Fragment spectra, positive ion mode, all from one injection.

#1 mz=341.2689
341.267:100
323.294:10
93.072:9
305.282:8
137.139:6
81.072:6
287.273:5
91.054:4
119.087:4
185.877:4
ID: Best ion formula, uncertain: C20H37O4+. This scan alone may not settle the call. Eluted at 6.7 min.

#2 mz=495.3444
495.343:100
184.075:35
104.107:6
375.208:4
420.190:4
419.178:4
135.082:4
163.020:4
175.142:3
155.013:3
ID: Fragments with one fitting formula: 104.107 C5H14NO+. Possible markers: 104.107 (choline). Eluted at 5.8 min.

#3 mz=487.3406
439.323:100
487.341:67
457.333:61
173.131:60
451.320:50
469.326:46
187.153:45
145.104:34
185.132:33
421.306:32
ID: Ion formula C30H47O5+; adduct and structure open. Eluted at 6.0 min.

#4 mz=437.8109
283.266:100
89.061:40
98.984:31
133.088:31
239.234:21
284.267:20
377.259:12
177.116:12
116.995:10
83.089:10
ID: Unassigned. Eluted at 7.4 min.

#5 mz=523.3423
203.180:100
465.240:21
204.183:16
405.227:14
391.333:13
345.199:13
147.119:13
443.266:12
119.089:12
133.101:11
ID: No confident match or formula. Eluted at 6.1 min.

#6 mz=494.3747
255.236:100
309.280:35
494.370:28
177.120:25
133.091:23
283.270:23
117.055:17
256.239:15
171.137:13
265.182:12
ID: Fragments with one fitting formula: 117.055 C5H9O3+. Eluted at 7.5 min.

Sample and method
Source: Homo sapiens
MS platform: maXis impact HD
Material: stool (fecal swab)
Extract: 90% ethanol-water
Method: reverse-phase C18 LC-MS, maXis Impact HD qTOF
Data set: American Gut Phase 1 - Metabolomics
Keywords: human, stool, fecal, metabolome
